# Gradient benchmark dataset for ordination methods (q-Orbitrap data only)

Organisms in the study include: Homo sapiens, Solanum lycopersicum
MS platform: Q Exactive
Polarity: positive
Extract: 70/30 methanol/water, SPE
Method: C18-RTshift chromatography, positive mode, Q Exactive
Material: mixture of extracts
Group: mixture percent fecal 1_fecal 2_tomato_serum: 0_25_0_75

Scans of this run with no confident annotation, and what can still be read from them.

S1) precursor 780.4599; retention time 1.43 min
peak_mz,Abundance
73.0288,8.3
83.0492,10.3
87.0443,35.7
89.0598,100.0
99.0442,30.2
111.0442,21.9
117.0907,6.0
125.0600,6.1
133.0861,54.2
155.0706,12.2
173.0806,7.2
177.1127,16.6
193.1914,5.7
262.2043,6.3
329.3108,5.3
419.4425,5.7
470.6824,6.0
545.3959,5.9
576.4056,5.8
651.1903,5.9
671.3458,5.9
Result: Low-mass fragments fit 155.0706 C8H11O3+, 133.0861 C6H13O3+, 125.0600 C7H9O2+, 117.0907 C6H13O2+, 111.0442 C6H7O2+, 99.0442 C5H7O2+, 89.0598 C4H9O2+, 87.0443 C4H7O2+, 83.0492 C5H7O+, 73.0288 C3H5O2+. Possible markers: 133.0861 (polyethylene glycol unit), 89.0598 (polyethylene glycol unit).

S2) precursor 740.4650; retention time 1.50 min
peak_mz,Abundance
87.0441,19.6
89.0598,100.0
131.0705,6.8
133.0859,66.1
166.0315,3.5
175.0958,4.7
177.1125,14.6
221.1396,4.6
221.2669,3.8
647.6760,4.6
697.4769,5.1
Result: [M+NH4]+ of C32H66O17; best candidate, uncertain: HO-PEG16-OH, OCCOCCOCCOCCOCCOCCOCCOCCOCCOCCOCCOCCOCCOCCOCCOCCO. Likely class: Organooxygen compounds. Estimated probability 0.64.
Ranked candidates for C32H66O17 [M+NH4]+: HO-PEG16-OH, OCCOCCOCCOCCOCCOCCOCCOCCOCCOCCOCCOCCOCCOCCOCCOCCO, p=0.64 | other, p=0.36
Assigned peaks: m/z 87.0441 C4H7O2+ | m/z 89.0598 C4H9O2+ | m/z 131.0705 C6H11O3+ | m/z 133.0859 C6H13O3+ | m/z 175.0958 C8H15O4+ | m/z 177.1125 C8H17O4+

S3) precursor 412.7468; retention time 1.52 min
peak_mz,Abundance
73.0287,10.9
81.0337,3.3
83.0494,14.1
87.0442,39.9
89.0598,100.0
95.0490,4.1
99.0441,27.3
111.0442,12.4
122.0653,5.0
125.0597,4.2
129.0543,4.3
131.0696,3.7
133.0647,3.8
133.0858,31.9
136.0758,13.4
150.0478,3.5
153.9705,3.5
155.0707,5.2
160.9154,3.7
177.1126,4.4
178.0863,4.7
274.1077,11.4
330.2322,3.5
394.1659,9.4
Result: Low-mass fragments fit 155.0707 C8H11O3+, 136.0758 C8H10NO+, 133.0858 C6H13O3+, 111.0442 C6H7O2+, 99.0441 C5H7O2+, 89.0598 C4H9O2+, 87.0442 C4H7O2+, 83.0494 C5H7O+, 73.0287 C3H5O2+. Possible markers: 133.0858 (polyethylene glycol unit), 89.0598 (polyethylene glycol unit).

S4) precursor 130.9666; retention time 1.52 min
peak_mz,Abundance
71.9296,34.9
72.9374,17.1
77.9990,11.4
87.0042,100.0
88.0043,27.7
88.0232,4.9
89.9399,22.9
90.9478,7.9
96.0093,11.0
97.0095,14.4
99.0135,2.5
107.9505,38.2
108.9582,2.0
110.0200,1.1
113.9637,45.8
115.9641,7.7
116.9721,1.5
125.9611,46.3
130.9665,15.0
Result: Reads as iron adduct ion (FeC2H5NO2+). Estimated probability 0.97.

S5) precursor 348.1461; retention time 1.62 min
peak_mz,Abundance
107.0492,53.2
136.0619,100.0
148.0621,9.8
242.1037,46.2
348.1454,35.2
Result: Ion C19H18N5O2+, likely [M+H]+ of C19H17N5O2; structure open. Estimated probability 0.75.
Assigned peaks: m/z 107.0492 C7H7O+ | m/z 136.0619 C5H6N5+ | m/z 148.0621 C6H6N5+ | m/z 242.1037 C12H12N5O+ | m/z 348.1454 precursor

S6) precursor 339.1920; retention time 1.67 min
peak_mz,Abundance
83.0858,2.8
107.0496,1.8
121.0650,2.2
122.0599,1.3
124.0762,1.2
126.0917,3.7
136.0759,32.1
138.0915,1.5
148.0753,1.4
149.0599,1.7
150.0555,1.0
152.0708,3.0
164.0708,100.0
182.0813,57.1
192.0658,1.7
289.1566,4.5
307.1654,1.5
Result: Tentative composition C17H27N2O5+. Another ion of the same compound would help confirm this. Estimated probability 0.58.
Assigned peaks: m/z 136.0759 C8H10NO+ | m/z 164.0708 C9H10NO2+ | m/z 182.0813 C9H12NO3+

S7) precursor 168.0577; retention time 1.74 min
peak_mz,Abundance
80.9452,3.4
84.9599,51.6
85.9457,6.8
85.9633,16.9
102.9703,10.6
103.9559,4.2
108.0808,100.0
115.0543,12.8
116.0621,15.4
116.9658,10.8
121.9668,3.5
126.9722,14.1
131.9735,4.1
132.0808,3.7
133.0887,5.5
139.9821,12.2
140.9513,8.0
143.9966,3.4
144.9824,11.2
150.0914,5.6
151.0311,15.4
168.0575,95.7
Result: Ion formula C9H11ClN+; adduct and structure open. Possibly formed in the source.

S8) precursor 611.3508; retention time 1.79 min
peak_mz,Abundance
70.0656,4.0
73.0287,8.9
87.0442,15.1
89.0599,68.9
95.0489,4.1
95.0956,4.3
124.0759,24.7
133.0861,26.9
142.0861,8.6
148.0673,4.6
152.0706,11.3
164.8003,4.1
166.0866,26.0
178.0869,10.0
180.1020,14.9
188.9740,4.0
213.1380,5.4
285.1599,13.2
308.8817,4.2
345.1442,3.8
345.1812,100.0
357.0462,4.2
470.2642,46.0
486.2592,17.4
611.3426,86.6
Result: Low-mass fragments fit 166.0866 C9H12NO2+, 152.0706 C8H10NO2+, 142.0861 C7H12NO2+, 133.0861 C6H13O3+, 124.0759 C7H10NO+, 89.0599 C4H9O2+, 87.0442 C4H7O2+, 73.0287 C3H5O2+. Possible markers: 133.0861 (polyethylene glycol unit), 89.0599 (polyethylene glycol unit).

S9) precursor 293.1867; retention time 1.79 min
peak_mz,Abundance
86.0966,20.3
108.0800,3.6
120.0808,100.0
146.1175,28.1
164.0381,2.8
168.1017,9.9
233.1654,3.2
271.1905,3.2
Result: Tentatively COC(=O)C(CC(C)C)NC(=O)C(N)Cc1ccccc1 or a related isomer (C16H24N2O3, [M+H]+). Likely class: Carboxylic acids and derivatives. Estimated probability 0.52.
Ranked candidates for C16H24N2O3 [M+H]+: COC(=O)C(CC(C)C)NC(=O)C(N)Cc1ccccc1, p=0.28 | COC(=O)C(Cc1ccccc1)NC(=O)C(N)CC(C)C, p=0.07 | CCC(C)C(NC(=O)C(N)Cc1ccccc1)C(=O)OC (in silico), p=0.03 | other, p=0.62
Assigned peaks: m/z 86.0966 C5H12N+ | m/z 120.0808 C8H10N+ | m/z 146.1175 C7H16NO2+ | m/z 168.1017 C9H14NO2+

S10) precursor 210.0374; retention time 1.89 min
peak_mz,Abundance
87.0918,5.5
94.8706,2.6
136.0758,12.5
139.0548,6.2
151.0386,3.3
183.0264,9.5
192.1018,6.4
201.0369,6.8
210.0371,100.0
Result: Mass differences fit HCN to 183.0264.

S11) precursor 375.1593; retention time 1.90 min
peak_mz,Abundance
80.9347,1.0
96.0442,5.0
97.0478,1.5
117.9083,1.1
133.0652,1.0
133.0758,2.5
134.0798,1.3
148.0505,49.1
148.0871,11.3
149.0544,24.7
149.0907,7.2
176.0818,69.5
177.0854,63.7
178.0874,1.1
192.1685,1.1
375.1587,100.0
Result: Low-mass fragments fit 148.0871 C8H10N3+, 96.0442 C5H6NO+.

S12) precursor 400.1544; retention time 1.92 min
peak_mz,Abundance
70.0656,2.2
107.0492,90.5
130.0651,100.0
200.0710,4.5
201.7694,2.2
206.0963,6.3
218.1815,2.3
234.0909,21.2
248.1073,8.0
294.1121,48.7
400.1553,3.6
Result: Tentative composition C25H22NO4+. Another ion of the same compound would help confirm this. Estimated probability 0.82.
Assigned peaks: m/z 107.0492 C7H7O+ | m/z 130.0651 C9H8N+ | m/z 200.0710 C12H10NO2+ | m/z 206.0963 C15H12N+ | m/z 234.0909 C16H12NO+ | m/z 248.1073 C17H14NO+ | m/z 294.1121 C18H16NO3+ | m/z 400.1553 precursor

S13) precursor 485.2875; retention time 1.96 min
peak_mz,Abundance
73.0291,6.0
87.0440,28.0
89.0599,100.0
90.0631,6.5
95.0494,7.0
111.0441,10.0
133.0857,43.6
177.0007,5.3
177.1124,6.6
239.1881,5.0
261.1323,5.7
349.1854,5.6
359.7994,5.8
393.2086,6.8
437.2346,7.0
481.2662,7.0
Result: Low-mass fragments fit 133.0857 C6H13O3+, 111.0441 C6H7O2+, 95.0494 C6H7O+, 89.0599 C4H9O2+, 87.0440 C4H7O2+, 73.0291 C3H5O2+. Possible markers: 133.0857 (polyethylene glycol unit), 89.0599 (polyethylene glycol unit). Candidate ion formulas, none certain: C24H41N2O8+ 0.09.

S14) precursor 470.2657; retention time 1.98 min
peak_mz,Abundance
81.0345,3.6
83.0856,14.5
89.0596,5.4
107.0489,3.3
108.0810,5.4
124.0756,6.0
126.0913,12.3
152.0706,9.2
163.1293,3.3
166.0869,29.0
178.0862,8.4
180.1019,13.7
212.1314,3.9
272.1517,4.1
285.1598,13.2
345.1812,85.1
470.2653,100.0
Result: Tentative composition C26H36N3O5+. Possibly formed in the source. Estimated probability 0.85.
Assigned peaks: m/z 81.0345 C5H5O+ | m/z 83.0856 C6H11+ | m/z 108.0810 C7H10N+ | m/z 124.0756 C7H10NO+ | m/z 126.0913 C7H12NO+ | m/z 152.0706 C8H10NO2+ | m/z 166.0869 C9H12NO2+ | m/z 178.0862 C10H12NO2+ | m/z 180.1019 C10H14NO2+ | m/z 285.1598 C17H21N2O2+ | m/z 345.1812 C19H25N2O4+ | m/z 470.2653 precursor

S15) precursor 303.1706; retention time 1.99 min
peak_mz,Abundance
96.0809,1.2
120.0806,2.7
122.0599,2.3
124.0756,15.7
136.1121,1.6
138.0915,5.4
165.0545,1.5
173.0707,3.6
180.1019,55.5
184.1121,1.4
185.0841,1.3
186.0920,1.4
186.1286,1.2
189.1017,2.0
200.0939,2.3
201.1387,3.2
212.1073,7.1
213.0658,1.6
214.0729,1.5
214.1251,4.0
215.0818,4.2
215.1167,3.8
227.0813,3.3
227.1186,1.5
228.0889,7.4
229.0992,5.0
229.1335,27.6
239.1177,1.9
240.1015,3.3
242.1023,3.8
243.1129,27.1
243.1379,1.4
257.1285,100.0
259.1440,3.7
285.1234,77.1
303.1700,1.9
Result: Tentative composition C17H23N2O3+. Estimated probability 0.75.
Assigned peaks: m/z 124.0756 C7H10NO+ | m/z 138.0915 C8H12NO+ | m/z 180.1019 C10H14NO2+ | m/z 212.1073 C14H14NO+ loss of C3H9NO2 | m/z 215.0818 C12H11N2O2+ loss of C5H12O | m/z 229.1335 C14H17N2O+ loss of C3H6O2 | m/z 243.1129 C14H15N2O2+ loss of C3H8O | m/z 257.1285 C15H17N2O2+ loss of C2H6O | m/z 303.1700 precursor
